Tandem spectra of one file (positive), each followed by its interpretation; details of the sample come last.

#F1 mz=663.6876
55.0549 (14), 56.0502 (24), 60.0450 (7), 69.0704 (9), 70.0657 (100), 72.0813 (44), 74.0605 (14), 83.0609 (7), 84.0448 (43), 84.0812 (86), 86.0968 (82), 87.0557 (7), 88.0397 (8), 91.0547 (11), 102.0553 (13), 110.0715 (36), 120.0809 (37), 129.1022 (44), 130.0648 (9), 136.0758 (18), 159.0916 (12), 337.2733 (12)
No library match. Candidate ion formulas, none certain: C42H87N4O+ (score 0.12, explains 90%). By mass alone: 159.0916 C10H11N2+, 136.0758 C8H10NO+, 130.0648 C9H8N+, 129.1022 C6H13N2O+, 120.0809 C8H10N+, 110.0715 C5H8N3+, 102.0553 C4H8NO2+, 91.0547 C7H7+, 88.0397 C3H6NO2+, 87.0557 C3H7N2O+, 86.0968 C5H12N+, 84.0812 C5H10N+, 84.0448 C4H6NO+, 83.0609 C4H7N2+, 74.0605 C3H8NO+, 72.0813 C4H10N+, 70.0657 C4H8N+, 69.0704 C5H9+, 60.0450 C2H6NO+, 56.0502 C3H6N+, 55.0549 C4H7+. Commonly read as 136.0758 (tyrosine immonium), 120.0809 (phenylalanine immonium), 110.0715 (histidine immonium), though other structures fit. Retention 153 s.

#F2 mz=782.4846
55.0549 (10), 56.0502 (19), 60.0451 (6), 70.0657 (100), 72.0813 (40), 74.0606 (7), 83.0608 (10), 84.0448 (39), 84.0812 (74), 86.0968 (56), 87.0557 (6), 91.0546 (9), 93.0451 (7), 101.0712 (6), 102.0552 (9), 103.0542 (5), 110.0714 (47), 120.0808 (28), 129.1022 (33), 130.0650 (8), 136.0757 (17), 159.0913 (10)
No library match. No confident formula. By mass alone: 136.0757 C8H10NO+, 130.0650 C9H8N+, 129.1022 C6H13N2O+, 120.0808 C8H10N+, 110.0714 C5H8N3+, 102.0552 C4H8NO2+, 101.0712 C4H9N2O+, 93.0451 C5H5N2+, 91.0546 C7H7+, 87.0557 C3H7N2O+, 86.0968 C5H12N+, 84.0812 C5H10N+, 84.0448 C4H6NO+, 83.0608 C4H7N2+, 74.0606 C3H8NO+, 72.0813 C4H10N+, 70.0657 C4H8N+, 60.0451 C2H6NO+, 56.0502 C3H6N+, 55.0549 C4H7+. Commonly read as 136.0757 (tyrosine immonium), 120.0808 (phenylalanine immonium), 110.0714 (histidine immonium), though other structures fit. Retention 149 s.

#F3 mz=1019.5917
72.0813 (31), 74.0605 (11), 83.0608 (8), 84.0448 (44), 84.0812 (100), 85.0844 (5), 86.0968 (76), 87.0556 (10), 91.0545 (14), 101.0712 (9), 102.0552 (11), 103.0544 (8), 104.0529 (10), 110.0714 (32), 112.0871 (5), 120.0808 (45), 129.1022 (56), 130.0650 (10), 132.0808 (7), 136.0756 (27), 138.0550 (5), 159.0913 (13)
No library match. No confident formula. By mass alone: 132.0808 C9H10N+, 130.0650 C9H8N+, 129.1022 C6H13N2O+, 120.0808 C8H10N+, 112.0871 C5H10N3+, 110.0714 C5H8N3+, 103.0544 C8H7+, 102.0552 C4H8NO2+, 101.0712 C4H9N2O+, 91.0545 C7H7+, 87.0556 C3H7N2O+, 86.0968 C5H12N+, 84.0812 C5H10N+, 84.0448 C4H6NO+, 83.0608 C4H7N2+, 74.0605 C3H8NO+, 72.0813 C4H10N+. Commonly read as 120.0808 (phenylalanine immonium), 110.0714 (histidine immonium), 86.0968 (leucine or isoleucine immonium), though other structures fit. Retention 152 s.

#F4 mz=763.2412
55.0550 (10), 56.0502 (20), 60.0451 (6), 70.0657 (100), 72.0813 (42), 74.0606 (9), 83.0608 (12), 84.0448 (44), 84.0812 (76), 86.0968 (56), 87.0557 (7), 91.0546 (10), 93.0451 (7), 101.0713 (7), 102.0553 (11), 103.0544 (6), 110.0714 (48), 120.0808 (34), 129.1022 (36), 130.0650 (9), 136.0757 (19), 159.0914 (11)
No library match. No confident formula. By mass alone: 136.0757 C8H10NO+, 130.0650 C9H8N+, 129.1022 C6H13N2O+, 120.0808 C8H10N+, 110.0714 C5H8N3+, 103.0544 C8H7+, 102.0553 C4H8NO2+, 101.0713 C4H9N2O+, 93.0451 C5H5N2+, 91.0546 C7H7+, 87.0557 C3H7N2O+, 86.0968 C5H12N+, 84.0812 C5H10N+, 84.0448 C4H6NO+, 83.0608 C4H7N2+, 74.0606 C3H8NO+, 72.0813 C4H10N+, 70.0657 C4H8N+, 60.0451 C2H6NO+, 56.0502 C3H6N+, 55.0550 C4H7+. Commonly read as 136.0757 (tyrosine immonium), 120.0808 (phenylalanine immonium), 110.0714 (histidine immonium), though other structures fit. Retention 148 s.

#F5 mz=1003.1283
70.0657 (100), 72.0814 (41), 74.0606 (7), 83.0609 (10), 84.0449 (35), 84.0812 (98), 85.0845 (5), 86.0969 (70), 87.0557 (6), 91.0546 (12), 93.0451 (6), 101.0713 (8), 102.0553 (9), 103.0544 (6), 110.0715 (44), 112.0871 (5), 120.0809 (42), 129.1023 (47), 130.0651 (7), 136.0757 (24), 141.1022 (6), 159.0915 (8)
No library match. No confident formula. By mass alone: 159.0915 C10H11N2+, 141.1022 C7H13N2O+, 136.0757 C8H10NO+, 130.0651 C9H8N+, 129.1023 C6H13N2O+, 120.0809 C8H10N+, 112.0871 C5H10N3+, 110.0715 C5H8N3+, 103.0544 C8H7+, 102.0553 C4H8NO2+, 101.0713 C4H9N2O+, 93.0451 C5H5N2+, 91.0546 C7H7+, 87.0557 C3H7N2O+, 86.0969 C5H12N+, 84.0812 C5H10N+, 84.0449 C4H6NO+, 83.0609 C4H7N2+, 74.0606 C3H8NO+, 72.0814 C4H10N+, 70.0657 C4H8N+. Commonly read as 136.0757 (tyrosine immonium), 120.0809 (phenylalanine immonium), 110.0715 (histidine immonium), though other structures fit. Retention 149 s.

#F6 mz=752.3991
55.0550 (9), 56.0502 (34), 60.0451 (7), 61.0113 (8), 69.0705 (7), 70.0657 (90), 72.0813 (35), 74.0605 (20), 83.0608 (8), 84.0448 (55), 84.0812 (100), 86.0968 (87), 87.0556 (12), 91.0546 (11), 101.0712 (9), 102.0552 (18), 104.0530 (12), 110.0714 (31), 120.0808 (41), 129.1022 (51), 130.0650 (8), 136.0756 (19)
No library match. No confident formula. By mass alone: 130.0650 C9H8N+, 129.1022 C6H13N2O+, 120.0808 C8H10N+, 110.0714 C5H8N3+, 102.0552 C4H8NO2+, 101.0712 C4H9N2O+, 91.0546 C7H7+, 87.0556 C3H7N2O+, 86.0968 C5H12N+, 84.0812 C5H10N+, 84.0448 C4H6NO+, 83.0608 C4H7N2+, 74.0605 C3H8NO+, 72.0813 C4H10N+, 70.0657 C4H8N+, 69.0705 C5H9+, 60.0451 C2H6NO+, 56.0502 C3H6N+, 55.0550 C4H7+. Commonly read as 120.0808 (phenylalanine immonium), 110.0714 (histidine immonium), 86.0968 (leucine or isoleucine immonium), though other structures fit. Retention 157 s.

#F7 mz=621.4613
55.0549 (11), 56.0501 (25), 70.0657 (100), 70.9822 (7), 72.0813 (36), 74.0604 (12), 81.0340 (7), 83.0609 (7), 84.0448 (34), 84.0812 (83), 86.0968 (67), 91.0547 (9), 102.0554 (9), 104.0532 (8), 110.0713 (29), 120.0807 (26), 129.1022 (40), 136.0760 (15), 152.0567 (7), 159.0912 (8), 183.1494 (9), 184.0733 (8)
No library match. Candidate ion formulas, none certain: C39H61N2O4+ (score 0.08, explains 85%). By mass alone: 136.0760 C8H10NO+, 129.1022 C6H13N2O+, 120.0807 C8H10N+, 110.0713 C5H8N3+, 102.0554 C4H8NO2+, 91.0547 C7H7+, 86.0968 C5H12N+, 84.0812 C5H10N+, 84.0448 C4H6NO+, 83.0609 C4H7N2+, 81.0340 C5H5O+, 74.0604 C3H8NO+, 72.0813 C4H10N+, 70.0657 C4H8N+, 56.0501 C3H6N+, 55.0549 C4H7+. Commonly read as 120.0807 (phenylalanine immonium), 110.0713 (histidine immonium), 84.0812 (lysine or pipecolate immonium), though other structures fit. Retention 151 s.

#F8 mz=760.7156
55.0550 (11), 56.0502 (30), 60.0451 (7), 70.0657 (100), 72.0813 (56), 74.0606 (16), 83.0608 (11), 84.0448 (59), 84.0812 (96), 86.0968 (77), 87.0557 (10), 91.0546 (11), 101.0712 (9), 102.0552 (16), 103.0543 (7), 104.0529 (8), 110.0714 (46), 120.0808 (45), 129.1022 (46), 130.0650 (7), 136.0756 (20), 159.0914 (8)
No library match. No confident formula. By mass alone: 159.0914 C10H11N2+, 136.0756 C8H10NO+, 130.0650 C9H8N+, 129.1022 C6H13N2O+, 120.0808 C8H10N+, 110.0714 C5H8N3+, 103.0543 C8H7+, 102.0552 C4H8NO2+, 101.0712 C4H9N2O+, 91.0546 C7H7+, 87.0557 C3H7N2O+, 86.0968 C5H12N+, 84.0812 C5H10N+, 84.0448 C4H6NO+, 83.0608 C4H7N2+, 74.0606 C3H8NO+, 72.0813 C4H10N+, 70.0657 C4H8N+, 60.0451 C2H6NO+, 56.0502 C3H6N+, 55.0550 C4H7+. Commonly read as 136.0756 (tyrosine immonium), 120.0808 (phenylalanine immonium), 110.0714 (histidine immonium), though other structures fit. Retention 147 s.

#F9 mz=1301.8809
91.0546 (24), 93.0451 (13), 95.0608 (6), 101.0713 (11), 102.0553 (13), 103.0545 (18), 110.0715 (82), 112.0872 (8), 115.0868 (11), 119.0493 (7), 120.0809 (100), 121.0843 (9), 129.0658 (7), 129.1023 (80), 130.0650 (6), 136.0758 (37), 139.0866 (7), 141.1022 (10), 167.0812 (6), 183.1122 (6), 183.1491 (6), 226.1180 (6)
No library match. No confident formula. By mass alone: 139.0866 C7H11N2O+, 136.0758 C8H10NO+, 130.0650 C9H8N+, 129.1023 C6H13N2O+, 129.0658 C5H9N2O2+, 120.0809 C8H10N+, 115.0868 C5H11N2O+, 112.0872 C5H10N3+, 110.0715 C5H8N3+, 103.0545 C8H7+, 102.0553 C4H8NO2+, 101.0713 C4H9N2O+, 95.0608 C5H7N2+, 93.0451 C5H5N2+, 91.0546 C7H7+. Commonly read as 136.0758 (tyrosine immonium), 120.0809 (phenylalanine immonium), 110.0715 (histidine immonium), though other structures fit. Retention 149 s.

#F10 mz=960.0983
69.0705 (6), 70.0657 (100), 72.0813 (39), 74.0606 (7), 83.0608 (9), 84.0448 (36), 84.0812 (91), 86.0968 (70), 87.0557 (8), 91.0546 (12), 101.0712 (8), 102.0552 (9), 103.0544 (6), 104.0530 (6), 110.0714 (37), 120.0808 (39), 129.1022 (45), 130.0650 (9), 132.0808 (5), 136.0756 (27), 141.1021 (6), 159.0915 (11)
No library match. No confident formula. By mass alone: 159.0915 C10H11N2+, 136.0756 C8H10NO+, 132.0808 C9H10N+, 130.0650 C9H8N+, 129.1022 C6H13N2O+, 120.0808 C8H10N+, 110.0714 C5H8N3+, 103.0544 C8H7+, 102.0552 C4H8NO2+, 101.0712 C4H9N2O+, 91.0546 C7H7+, 87.0557 C3H7N2O+, 86.0968 C5H12N+, 84.0812 C5H10N+, 84.0448 C4H6NO+, 83.0608 C4H7N2+, 74.0606 C3H8NO+, 72.0813 C4H10N+, 70.0657 C4H8N+, 69.0705 C5H9+. Commonly read as 136.0756 (tyrosine immonium), 120.0808 (phenylalanine immonium), 110.0714 (histidine immonium), though other structures fit. Retention 149 s.

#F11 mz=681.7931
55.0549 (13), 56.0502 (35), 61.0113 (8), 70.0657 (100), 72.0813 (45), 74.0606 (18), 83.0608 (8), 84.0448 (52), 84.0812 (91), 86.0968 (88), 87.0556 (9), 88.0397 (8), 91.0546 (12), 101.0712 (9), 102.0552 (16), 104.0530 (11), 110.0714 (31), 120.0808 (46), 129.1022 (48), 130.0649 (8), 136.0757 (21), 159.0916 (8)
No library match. No confident formula. By mass alone: 159.0916 C10H11N2+, 136.0757 C8H10NO+, 130.0649 C9H8N+, 129.1022 C6H13N2O+, 120.0808 C8H10N+, 110.0714 C5H8N3+, 102.0552 C4H8NO2+, 101.0712 C4H9N2O+, 91.0546 C7H7+, 88.0397 C3H6NO2+, 87.0556 C3H7N2O+, 86.0968 C5H12N+, 84.0812 C5H10N+, 84.0448 C4H6NO+, 83.0608 C4H7N2+, 74.0606 C3H8NO+, 72.0813 C4H10N+, 70.0657 C4H8N+, 56.0502 C3H6N+, 55.0549 C4H7+. Commonly read as 136.0757 (tyrosine immonium), 120.0808 (phenylalanine immonium), 110.0714 (histidine immonium), though other structures fit. Retention 151 s.

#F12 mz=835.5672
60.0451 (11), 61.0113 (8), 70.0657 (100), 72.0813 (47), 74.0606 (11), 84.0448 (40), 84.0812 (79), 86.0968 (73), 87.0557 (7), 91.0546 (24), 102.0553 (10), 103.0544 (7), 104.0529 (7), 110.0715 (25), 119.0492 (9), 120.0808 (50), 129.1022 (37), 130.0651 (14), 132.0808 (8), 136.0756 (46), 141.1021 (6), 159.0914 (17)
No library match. No confident formula. By mass alone: 159.0914 C10H11N2+, 136.0756 C8H10NO+, 132.0808 C9H10N+, 130.0651 C9H8N+, 129.1022 C6H13N2O+, 120.0808 C8H10N+, 110.0715 C5H8N3+, 103.0544 C8H7+, 102.0553 C4H8NO2+, 91.0546 C7H7+, 87.0557 C3H7N2O+, 86.0968 C5H12N+, 84.0812 C5H10N+, 84.0448 C4H6NO+, 74.0606 C3H8NO+, 72.0813 C4H10N+, 70.0657 C4H8N+, 60.0451 C2H6NO+. Commonly read as 159.0914 (tryptophan immonium), 136.0756 (tyrosine immonium), 120.0808 (phenylalanine immonium), though other structures fit. Retention 151 s.

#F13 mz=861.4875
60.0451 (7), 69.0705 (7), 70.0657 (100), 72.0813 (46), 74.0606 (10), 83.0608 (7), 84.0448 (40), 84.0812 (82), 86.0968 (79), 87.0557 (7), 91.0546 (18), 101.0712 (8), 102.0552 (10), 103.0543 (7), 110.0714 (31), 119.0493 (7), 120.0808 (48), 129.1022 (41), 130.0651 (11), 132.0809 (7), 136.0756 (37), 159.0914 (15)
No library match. No confident formula. By mass alone: 136.0756 C8H10NO+, 132.0809 C9H10N+, 130.0651 C9H8N+, 129.1022 C6H13N2O+, 120.0808 C8H10N+, 110.0714 C5H8N3+, 103.0543 C8H7+, 102.0552 C4H8NO2+, 101.0712 C4H9N2O+, 91.0546 C7H7+, 87.0557 C3H7N2O+, 86.0968 C5H12N+, 84.0812 C5H10N+, 84.0448 C4H6NO+, 83.0608 C4H7N2+, 74.0606 C3H8NO+, 72.0813 C4H10N+, 70.0657 C4H8N+, 69.0705 C5H9+, 60.0451 C2H6NO+. Commonly read as 136.0756 (tyrosine immonium), 120.0808 (phenylalanine immonium), 110.0714 (histidine immonium), though other structures fit. Retention 151 s.

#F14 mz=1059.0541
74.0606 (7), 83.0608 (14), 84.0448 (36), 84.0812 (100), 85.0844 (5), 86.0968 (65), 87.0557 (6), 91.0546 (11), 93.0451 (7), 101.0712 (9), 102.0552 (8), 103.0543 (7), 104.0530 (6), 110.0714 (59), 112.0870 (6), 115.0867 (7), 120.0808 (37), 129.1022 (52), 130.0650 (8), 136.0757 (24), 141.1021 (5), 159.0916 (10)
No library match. No confident formula. By mass alone: 159.0916 C10H11N2+, 136.0757 C8H10NO+, 130.0650 C9H8N+, 129.1022 C6H13N2O+, 120.0808 C8H10N+, 115.0867 C5H11N2O+, 112.0870 C5H10N3+, 110.0714 C5H8N3+, 103.0543 C8H7+, 102.0552 C4H8NO2+, 101.0712 C4H9N2O+, 93.0451 C5H5N2+, 91.0546 C7H7+, 87.0557 C3H7N2O+, 86.0968 C5H12N+, 84.0812 C5H10N+, 84.0448 C4H6NO+, 83.0608 C4H7N2+, 74.0606 C3H8NO+. Commonly read as 136.0757 (tyrosine immonium), 120.0808 (phenylalanine immonium), 110.0714 (histidine immonium), though other structures fit. Retention 149 s.

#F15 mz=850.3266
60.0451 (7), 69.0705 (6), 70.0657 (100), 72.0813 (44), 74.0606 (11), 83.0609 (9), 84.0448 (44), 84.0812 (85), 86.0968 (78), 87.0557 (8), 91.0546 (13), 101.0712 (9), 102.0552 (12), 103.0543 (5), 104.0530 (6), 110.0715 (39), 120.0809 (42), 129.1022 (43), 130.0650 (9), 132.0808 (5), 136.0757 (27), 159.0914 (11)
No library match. No confident formula. By mass alone: 159.0914 C10H11N2+, 136.0757 C8H10NO+, 132.0808 C9H10N+, 130.0650 C9H8N+, 129.1022 C6H13N2O+, 120.0809 C8H10N+, 110.0715 C5H8N3+, 103.0543 C8H7+, 102.0552 C4H8NO2+, 101.0712 C4H9N2O+, 91.0546 C7H7+, 87.0557 C3H7N2O+, 86.0968 C5H12N+, 84.0812 C5H10N+, 84.0448 C4H6NO+, 83.0609 C4H7N2+, 74.0606 C3H8NO+, 72.0813 C4H10N+, 70.0657 C4H8N+, 69.0705 C5H9+, 60.0451 C2H6NO+. Commonly read as 136.0757 (tyrosine immonium), 120.0809 (phenylalanine immonium), 110.0715 (histidine immonium), though other structures fit. Retention 150 s.

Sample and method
Acquired on: Q Exactive Plus
Study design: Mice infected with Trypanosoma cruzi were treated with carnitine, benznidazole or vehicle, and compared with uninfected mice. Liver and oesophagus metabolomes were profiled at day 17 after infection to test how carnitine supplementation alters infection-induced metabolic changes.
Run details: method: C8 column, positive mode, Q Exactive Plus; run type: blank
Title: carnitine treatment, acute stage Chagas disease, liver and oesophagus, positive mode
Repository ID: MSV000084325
